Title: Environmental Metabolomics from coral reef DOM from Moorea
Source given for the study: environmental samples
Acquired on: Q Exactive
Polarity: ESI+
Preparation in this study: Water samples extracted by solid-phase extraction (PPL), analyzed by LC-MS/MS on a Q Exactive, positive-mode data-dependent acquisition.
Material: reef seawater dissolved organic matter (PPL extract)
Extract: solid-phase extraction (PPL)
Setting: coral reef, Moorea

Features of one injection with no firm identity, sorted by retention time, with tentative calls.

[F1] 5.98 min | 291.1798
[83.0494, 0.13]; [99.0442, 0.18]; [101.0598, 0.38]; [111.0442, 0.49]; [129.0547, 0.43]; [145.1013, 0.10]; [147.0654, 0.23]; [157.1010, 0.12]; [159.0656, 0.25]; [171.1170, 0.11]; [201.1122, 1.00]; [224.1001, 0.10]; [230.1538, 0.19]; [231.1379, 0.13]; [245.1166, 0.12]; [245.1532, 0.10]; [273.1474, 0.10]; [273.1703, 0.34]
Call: Ion formula probably C14H27O6+. A better scan would help confirm this.
Fragment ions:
  m/z 83.0494 C5H7O+
  m/z 99.0442 C5H7O2+ (loss of C9H20O4)
  m/z 101.0598 C5H9O2+ (loss of C9H18O4)
  m/z 111.0442 C6H7O2+ (loss of C8H20O4)
  m/z 129.0547 C6H9O3+ (loss of C8H18O3)
  m/z 145.1013 C11H13+ (loss of C3H14O6)
  m/z 147.0654 C6H11O4+ (loss of C8H16O2)
  m/z 157.1010 C12H13+ (loss of C2H14O6)
  m/z 159.0656 C7H11O4+ (loss of C7H16O2)
  m/z 171.1170 C13H15+ (loss of CH12O6)
  m/z 201.1122 C10H17O4+ (loss of C4H10O2)
  m/z 273.1703 C14H25O5+ (loss of H2O)

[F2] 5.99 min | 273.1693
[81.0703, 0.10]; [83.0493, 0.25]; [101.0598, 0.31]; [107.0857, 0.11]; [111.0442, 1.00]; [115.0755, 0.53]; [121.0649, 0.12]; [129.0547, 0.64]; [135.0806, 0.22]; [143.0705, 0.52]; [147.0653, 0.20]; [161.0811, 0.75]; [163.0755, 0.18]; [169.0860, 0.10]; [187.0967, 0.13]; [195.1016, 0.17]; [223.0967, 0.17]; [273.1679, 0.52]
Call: Tentative formulas, best first: C14H25O5+ (92% of fragment height). Top candidate: [M+H]+ of C14H24O5. Under C14H25O5+: main product ions: 195.1016 C11H15O3+, 187.0967 C9H15O4+, 169.0860 C9H13O3+, 161.0811 C7H13O4+, 147.0653 C6H11O4+, 143.0705 C7H11O3+, 135.0806 C9H11O+, 129.0547 C6H9O3+, 121.0649 C8H9O+, 115.0755 C6H11O2+, 111.0442 C6H7O2+, 107.0857 C8H11+, 101.0598 C5H9O2+, 83.0493 C5H7O+, 81.0703 C6H9+.

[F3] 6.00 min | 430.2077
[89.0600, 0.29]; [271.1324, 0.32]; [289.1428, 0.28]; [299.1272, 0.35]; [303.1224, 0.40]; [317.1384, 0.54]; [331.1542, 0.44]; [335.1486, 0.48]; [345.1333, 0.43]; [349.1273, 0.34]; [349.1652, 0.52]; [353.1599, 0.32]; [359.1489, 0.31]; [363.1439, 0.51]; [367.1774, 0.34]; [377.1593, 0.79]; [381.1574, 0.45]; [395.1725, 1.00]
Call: Ion formula C20H32NO9+; adduct and structure open.
Fragment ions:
  m/z 89.0600 C4H9O2+
  m/z 271.1324 C17H19O3+ (loss of C3H13NO6)
  m/z 289.1428 C17H21O4+ (loss of C3H11NO5)
  m/z 299.1272 C18H19O4+ (loss of C2H13NO5)
  m/z 303.1224 C17H19O5+ (loss of C3H13NO4)
  m/z 317.1384 C18H21O5+ (loss of C2H11NO4)
  m/z 331.1542 C19H23O5+ (loss of CH9NO4)
  m/z 335.1486 C18H23O6+ (loss of C2H9NO3)
  m/z 345.1333 C19H21O6+ (loss of CH11NO3)
  m/z 349.1273 C18H21O7+ (loss of C2H11NO2)
  m/z 349.1652 C19H25O6+ (loss of CH7NO3)
  m/z 353.1599 C18H25O7+ (loss of C2H7NO2)
  m/z 359.1489 C20H23O6+ (loss of H9NO3)
  m/z 363.1439 C19H23O7+ (loss of CH9NO2)
  m/z 377.1593 C20H25O7+ (loss of 2 H2O + NH3)

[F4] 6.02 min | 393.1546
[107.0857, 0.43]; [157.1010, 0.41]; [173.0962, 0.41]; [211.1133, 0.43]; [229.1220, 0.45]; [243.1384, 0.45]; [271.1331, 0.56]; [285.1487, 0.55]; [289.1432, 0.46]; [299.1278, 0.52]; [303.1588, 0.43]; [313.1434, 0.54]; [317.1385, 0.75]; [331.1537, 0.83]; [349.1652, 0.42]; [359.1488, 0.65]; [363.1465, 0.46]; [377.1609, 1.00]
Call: Ion C20H25O8+, likely [M+H]+ of C20H24O8; structure open.
Fragment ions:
  m/z 107.0857 C8H11+
  m/z 157.1010 C12H13+
  m/z 173.0962 C12H13O+
  m/z 229.1220 C15H17O2+ (loss of C5H8O6)
  m/z 243.1384 C16H19O2+ (loss of C4H6O6)
  m/z 271.1331 C17H19O3+ (loss of C3H6O5)
  m/z 285.1487 C18H21O3+ (loss of C2H4O5)
  m/z 289.1432 C17H21O4+ (loss of C3H4O4)
  m/z 299.1278 C18H19O4+ (loss of C2H6O4)
  m/z 303.1588 C18H23O4+ (loss of C2H2O4)
  m/z 313.1434 C19H21O4+ (loss of CH4O4)
  m/z 317.1385 C18H21O5+ (loss of C2H4O3)
  m/z 331.1537 C19H23O5+ (loss of CH2O3)
  m/z 349.1652 C19H25O6+ (loss of CO2)

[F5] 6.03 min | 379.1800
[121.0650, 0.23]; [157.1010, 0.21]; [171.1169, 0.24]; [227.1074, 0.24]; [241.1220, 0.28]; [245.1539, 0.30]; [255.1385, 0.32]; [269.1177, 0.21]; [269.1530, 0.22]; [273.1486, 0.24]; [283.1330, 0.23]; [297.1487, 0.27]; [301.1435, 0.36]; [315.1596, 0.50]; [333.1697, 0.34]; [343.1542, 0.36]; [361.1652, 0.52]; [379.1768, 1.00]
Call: Reads as calcium adduct ion (CaC16H34NO4Cl+).

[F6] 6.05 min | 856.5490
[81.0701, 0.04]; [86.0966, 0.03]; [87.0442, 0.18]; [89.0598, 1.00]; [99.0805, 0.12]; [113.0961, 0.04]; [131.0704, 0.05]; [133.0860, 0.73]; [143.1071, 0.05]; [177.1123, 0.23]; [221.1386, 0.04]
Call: Ion formula probably C38H82NO19+. Likely class: Organooxygen compounds.
Candidates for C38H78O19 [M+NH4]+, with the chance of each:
  CCC(CO)(COCCOCCOCCOCCOCCOCCOCCOCCO)COCCOCCOCCOCCOCCOCCOCCOCCO (in silico) 0.08
  OCCOCCOCCOCCOCCOCCOCCOCCOCCCCOCCOCCOCCOCCOCCOCCOCCOCCOCCO 0.04
  something else 0.88
Fragment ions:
  m/z 87.0442 C4H7O2+
  m/z 89.0598 C4H9O2+
  m/z 99.0805 C6H11O+
  m/z 113.0961 C7H13O+
  m/z 131.0704 C6H11O3+
  m/z 133.0860 C6H13O3+
  m/z 143.1071 C8H15O2+
  m/z 177.1123 C8H17O4+
  m/z 221.1386 C10H21O5+

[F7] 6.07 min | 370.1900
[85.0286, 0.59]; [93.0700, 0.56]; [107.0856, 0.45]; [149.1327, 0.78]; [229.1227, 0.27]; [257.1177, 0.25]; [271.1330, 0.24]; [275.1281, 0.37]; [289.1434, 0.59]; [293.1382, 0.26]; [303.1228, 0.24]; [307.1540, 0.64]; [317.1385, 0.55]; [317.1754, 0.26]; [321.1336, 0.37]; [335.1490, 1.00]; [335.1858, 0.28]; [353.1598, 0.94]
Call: Reads as calcium adduct ion (CaC17H32NO5+).

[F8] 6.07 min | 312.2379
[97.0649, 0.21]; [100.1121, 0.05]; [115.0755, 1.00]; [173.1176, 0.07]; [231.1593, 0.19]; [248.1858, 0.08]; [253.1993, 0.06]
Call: Fragments with one fitting formula: 97.0649 C6H9O+.

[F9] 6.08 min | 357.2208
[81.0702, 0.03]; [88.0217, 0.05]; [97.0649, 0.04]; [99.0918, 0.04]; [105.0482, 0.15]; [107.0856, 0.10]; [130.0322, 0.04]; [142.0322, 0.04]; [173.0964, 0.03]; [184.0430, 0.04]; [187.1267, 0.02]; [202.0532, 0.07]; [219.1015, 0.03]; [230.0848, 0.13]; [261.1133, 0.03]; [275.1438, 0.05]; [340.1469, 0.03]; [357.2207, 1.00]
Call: Ion C18H33N2O3S+, likely [M+H]+ of C18H32N2O3S; structure open.
Fragment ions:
  m/z 81.0702 C6H9+
  m/z 88.0217 C3H6NS+
  m/z 97.0649 C6H9O+
  m/z 99.0918 C5H11N2+
  m/z 105.0482 C3H9N2S+
  m/z 107.0856 C8H11+
  m/z 130.0322 C5H8NOS+
  m/z 142.0322 C6H8NOS+
  m/z 173.0964 C12H13O+ (loss of C6H20N2O2S)
  m/z 184.0430 C8H10NO2S+ (loss of C10H23NO)
  m/z 187.1267 C9H19N2S+ (loss of C9H14O3)
  m/z 202.0532 C8H12NO3S+ (loss of C10H21N)
  m/z 230.0848 C10H16NO3S+ (loss of C8H17N)
  m/z 357.2207 precursor

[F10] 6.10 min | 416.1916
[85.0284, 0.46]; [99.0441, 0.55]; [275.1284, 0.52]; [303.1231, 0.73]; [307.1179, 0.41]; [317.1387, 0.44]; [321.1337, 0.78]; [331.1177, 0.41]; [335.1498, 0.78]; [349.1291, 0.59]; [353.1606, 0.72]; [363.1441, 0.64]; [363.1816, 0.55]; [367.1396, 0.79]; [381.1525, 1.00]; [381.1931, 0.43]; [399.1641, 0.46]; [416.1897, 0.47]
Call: Ion formula C19H30NO9+; adduct and structure open.
Fragment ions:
  m/z 85.0284 C4H5O2+
  m/z 99.0441 C5H7O2+
  m/z 275.1284 C16H19O4+ (loss of C3H11NO5)
  m/z 303.1231 C17H19O5+ (loss of C2H11NO4)
  m/z 307.1179 C16H19O6+ (loss of C3H11NO3)
  m/z 317.1387 C18H21O5+ (loss of CH9NO4)
  m/z 321.1337 C17H21O6+ (loss of C2H9NO3)
  m/z 331.1177 C18H19O6+ (loss of CH11NO3)
  m/z 335.1498 C18H23O6+ (loss of CH7NO3)
  m/z 349.1291 C18H21O7+ (loss of CH9NO2)
  m/z 363.1441 C19H23O7+ (loss of 2 H2O + NH3)
  m/z 367.1396 C18H23O8+ (loss of CH7NO)
  m/z 399.1641 C19H27O9+ (loss of NH3)
  m/z 416.1897 precursor

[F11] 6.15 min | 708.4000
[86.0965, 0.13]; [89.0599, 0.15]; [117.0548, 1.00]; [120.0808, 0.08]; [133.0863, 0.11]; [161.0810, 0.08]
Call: Tentatively COC(=O)COCCOCCOCCOCCOCCOCCOCCOCCOCCOCCOCCOCCOCC(=O)OC or a related isomer (C30H58O17, [M+NH4]+). Likely class: Carboxylic acids and derivatives.
Candidates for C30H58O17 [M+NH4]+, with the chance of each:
  COC(=O)COCCOCCOCCOCCOCCOCCOCCOCCOCCOCCOCCOCCOCC(=O)OC 0.41
  O=C(O)CCOCCOCCOCCOCCOCCOCCOCCOCCOCCOCCOCCOCCOCCC(=O)O 0.30
  something else 0.29
Fragment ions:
  m/z 89.0599 C4H9O2+
  m/z 117.0548 C5H9O3+
  m/z 133.0863 C6H13O3+
  m/z 161.0810 C7H13O4+

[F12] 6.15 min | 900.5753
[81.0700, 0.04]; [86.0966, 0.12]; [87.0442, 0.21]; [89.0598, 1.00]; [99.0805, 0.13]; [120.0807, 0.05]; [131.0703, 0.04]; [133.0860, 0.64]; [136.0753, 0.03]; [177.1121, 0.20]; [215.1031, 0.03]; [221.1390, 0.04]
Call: Ion formula probably C40H86NO20+.
Fragment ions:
  m/z 81.0700 C6H9+
  m/z 87.0442 C4H7O2+
  m/z 89.0598 C4H9O2+
  m/z 99.0805 C6H11O+
  m/z 131.0703 C6H11O3+
  m/z 133.0860 C6H13O3+
  m/z 177.1121 C8H17O4+

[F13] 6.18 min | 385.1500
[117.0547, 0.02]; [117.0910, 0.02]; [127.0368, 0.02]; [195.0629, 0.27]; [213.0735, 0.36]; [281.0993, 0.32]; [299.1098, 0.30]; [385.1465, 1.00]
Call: Fragments with one fitting formula: 117.0910 C6H13O2+, 117.0547 C5H9O3+.

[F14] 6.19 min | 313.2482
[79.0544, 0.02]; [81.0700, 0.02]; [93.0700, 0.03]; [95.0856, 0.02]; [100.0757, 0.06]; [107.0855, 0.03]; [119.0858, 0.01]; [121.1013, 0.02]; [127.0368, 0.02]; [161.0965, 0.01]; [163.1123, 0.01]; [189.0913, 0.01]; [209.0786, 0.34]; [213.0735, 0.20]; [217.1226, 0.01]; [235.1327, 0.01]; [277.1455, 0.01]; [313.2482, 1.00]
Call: Ion formula probably C17H33N2O3+. This ion alone may not settle the call.

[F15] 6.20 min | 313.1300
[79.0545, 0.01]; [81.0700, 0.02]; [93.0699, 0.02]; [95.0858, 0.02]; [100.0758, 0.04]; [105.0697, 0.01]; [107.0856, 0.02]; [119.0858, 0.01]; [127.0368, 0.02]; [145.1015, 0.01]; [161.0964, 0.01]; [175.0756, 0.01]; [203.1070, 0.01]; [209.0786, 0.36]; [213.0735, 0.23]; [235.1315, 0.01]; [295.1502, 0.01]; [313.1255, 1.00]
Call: Fragments with one fitting formula: 107.0856 C8H11+, 100.0758 C5H10NO+, 93.0699 C7H9+, 81.0700 C6H9+.

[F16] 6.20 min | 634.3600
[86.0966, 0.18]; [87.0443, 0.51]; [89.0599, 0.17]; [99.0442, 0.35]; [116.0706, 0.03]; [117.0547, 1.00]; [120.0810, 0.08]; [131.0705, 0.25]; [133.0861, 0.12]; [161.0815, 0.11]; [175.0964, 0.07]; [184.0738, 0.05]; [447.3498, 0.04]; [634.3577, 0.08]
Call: Fragments with one fitting formula: 133.0861 C6H13O3+, 131.0705 C6H11O3+, 120.0810 C8H10N+, 117.0547 C5H9O3+, 99.0442 C5H7O2+, 89.0599 C4H9O2+, 87.0443 C4H7O2+, 86.0966 C5H12N+. Tentative formulas, best first: C34H52NO10+ (89% of fragment height).

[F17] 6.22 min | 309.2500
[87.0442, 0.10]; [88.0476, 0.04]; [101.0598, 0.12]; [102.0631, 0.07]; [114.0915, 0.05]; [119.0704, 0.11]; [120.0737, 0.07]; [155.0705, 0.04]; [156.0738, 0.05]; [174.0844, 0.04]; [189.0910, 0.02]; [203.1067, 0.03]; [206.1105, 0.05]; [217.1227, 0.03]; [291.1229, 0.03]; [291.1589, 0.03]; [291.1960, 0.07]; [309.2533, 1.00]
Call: Fragments with one fitting formula: 114.0915 C6H12NO+, 101.0598 C5H9O2+, 87.0442 C4H7O2+.

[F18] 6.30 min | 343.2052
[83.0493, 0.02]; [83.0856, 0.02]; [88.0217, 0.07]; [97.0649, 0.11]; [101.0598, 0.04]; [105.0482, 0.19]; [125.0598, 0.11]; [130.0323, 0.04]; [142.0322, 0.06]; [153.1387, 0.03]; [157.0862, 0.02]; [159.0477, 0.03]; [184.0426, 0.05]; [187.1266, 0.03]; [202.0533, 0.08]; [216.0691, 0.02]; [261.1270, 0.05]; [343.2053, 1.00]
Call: Ion formula probably C17H31N2O3S+.
Fragment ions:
  m/z 83.0493 C5H7O+
  m/z 83.0856 C6H11+
  m/z 88.0217 C3H6NS+
  m/z 97.0649 C6H9O+
  m/z 101.0598 C5H9O2+
  m/z 105.0482 C3H9N2S+
  m/z 125.0598 C7H9O2+
  m/z 130.0323 C5H8NOS+
  m/z 142.0322 C6H8NOS+
  m/z 153.1387 C9H17N2+ (loss of C8H14O3S)
  m/z 157.0862 C8H13O3+ (loss of C9H18N2S)
  m/z 159.0477 C7H11O2S+ (loss of C10H20N2O)
  m/z 184.0426 C8H10NO2S+ (loss of C9H21NO)
  m/z 187.1266 C9H19N2S+ (loss of C8H12O3)
  m/z 202.0533 C8H12NO3S+ (loss of C9H19N)
  m/z 216.0691 C9H14NO3S+ (loss of C8H17N)
  m/z 261.1270 C11H21N2O3S+ (loss of C6H10)
  m/z 343.2053 precursor

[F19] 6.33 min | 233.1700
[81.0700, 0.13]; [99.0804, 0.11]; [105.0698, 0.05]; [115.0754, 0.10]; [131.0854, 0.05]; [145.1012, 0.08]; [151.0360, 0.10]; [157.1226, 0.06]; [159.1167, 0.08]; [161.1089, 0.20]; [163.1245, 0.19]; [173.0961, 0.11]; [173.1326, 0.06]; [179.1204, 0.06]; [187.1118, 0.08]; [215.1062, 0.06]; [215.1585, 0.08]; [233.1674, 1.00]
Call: Neutral losses: H2O to 215.1585. Fragments with one fitting formula: 99.0804 C6H11O+.

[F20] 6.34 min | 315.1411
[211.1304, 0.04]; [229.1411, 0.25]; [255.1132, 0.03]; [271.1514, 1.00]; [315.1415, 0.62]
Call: Ion formula probably C13H24NaO7+. This ion alone may not settle the call.
Fragment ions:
  m/z 229.1411 C10H22NaO4+ (loss of C3H2O3)
  m/z 271.1514 C12H24NaO5+ (loss of CO2)
  m/z 315.1415 precursor

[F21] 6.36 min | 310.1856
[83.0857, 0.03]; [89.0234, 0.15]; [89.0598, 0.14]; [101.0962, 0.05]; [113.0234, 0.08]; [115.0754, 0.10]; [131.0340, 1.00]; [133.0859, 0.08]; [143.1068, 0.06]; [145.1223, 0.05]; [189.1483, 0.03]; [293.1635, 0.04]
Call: Ion C13H28NO7+, likely [M+NH4]+ of C13H24O7; structure open. A better scan would help confirm this.
Fragment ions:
  m/z 89.0234 C3H5O3+
  m/z 89.0598 C4H9O2+
  m/z 101.0962 C6H13O+
  m/z 113.0234 C5H5O3+ (loss of C8H23NO4)
  m/z 115.0754 C6H11O2+ (loss of C7H17NO5)
  m/z 131.0340 C5H7O4+ (loss of C8H21NO3)
  m/z 133.0859 C6H13O3+ (loss of C7H15NO4)
  m/z 143.1068 C8H15O2+ (loss of C5H13NO5)
  m/z 145.1223 C8H17O2+ (loss of C5H11NO5)

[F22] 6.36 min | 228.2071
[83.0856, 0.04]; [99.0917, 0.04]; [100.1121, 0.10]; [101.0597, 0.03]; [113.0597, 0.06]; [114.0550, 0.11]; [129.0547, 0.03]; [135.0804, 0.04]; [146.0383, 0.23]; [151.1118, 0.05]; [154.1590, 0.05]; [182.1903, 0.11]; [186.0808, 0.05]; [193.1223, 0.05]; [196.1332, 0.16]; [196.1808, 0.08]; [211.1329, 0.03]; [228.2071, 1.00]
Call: Ion formula probably C12H26N3O+. A better scan would help confirm this.

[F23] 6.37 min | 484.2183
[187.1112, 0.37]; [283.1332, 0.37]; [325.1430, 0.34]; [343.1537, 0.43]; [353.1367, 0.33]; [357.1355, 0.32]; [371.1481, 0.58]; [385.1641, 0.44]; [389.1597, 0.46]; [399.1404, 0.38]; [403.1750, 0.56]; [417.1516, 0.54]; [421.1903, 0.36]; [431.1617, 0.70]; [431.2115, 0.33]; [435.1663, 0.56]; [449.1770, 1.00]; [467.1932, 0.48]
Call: Ion C23H34NO10+, likely [M+NH4]+ of C23H30O10; structure open.
Fragment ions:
  m/z 187.1112 C13H15O+
  m/z 325.1430 C20H21O4+ (loss of C3H13NO6)
  m/z 343.1537 C20H23O5+ (loss of C3H11NO5)
  m/z 371.1481 C21H23O6+ (loss of C2H11NO4)
  m/z 385.1641 C22H25O6+ (loss of CH9NO4)
  m/z 389.1597 C21H25O7+ (loss of C2H9NO3)
  m/z 403.1750 C22H27O7+ (loss of CH7NO3)
  m/z 435.1663 C22H27O9+ (loss of CH7NO)

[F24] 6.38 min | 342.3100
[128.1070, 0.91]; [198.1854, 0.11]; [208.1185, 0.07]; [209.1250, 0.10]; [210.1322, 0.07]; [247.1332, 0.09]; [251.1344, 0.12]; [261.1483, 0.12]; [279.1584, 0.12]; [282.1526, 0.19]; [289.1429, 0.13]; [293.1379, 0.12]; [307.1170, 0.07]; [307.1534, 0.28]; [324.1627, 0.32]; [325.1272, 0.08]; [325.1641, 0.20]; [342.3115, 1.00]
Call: Ion formula probably C19H40N3O2+.

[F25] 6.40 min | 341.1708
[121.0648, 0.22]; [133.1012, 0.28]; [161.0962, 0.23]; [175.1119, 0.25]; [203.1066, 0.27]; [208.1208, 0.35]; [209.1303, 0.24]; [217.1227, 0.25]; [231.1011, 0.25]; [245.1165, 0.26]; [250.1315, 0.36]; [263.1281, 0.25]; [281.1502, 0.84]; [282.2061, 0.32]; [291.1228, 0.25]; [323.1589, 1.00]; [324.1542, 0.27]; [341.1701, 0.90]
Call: Ion formula probably C16H25N2O6+. The call may need more than this one scan.
Fragment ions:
  m/z 121.0648 C8H9O+
  m/z 133.1012 C10H13+
  m/z 161.0962 C11H13O+ (loss of C5H12N2O5)
  m/z 175.1119 C12H15O+ (loss of C4H10N2O5)
  m/z 203.1066 C13H15O2+ (loss of C3H10N2O4)
  m/z 208.1208 C11H16N2O2+•
  m/z 217.1227 C14H17O2+ (loss of C2H8N2O4)
  m/z 231.1011 C14H15O3+ (loss of C2H10N2O3)
  m/z 245.1165 C15H17O3+ (loss of CH8N2O3)
  m/z 250.1315 C13H18N2O3+•
  m/z 263.1281 C15H19O4+ (loss of CH6N2O2)
  m/z 281.1502 C14H21N2O4+ (loss of C2H4O2)
  m/z 341.1701 precursor
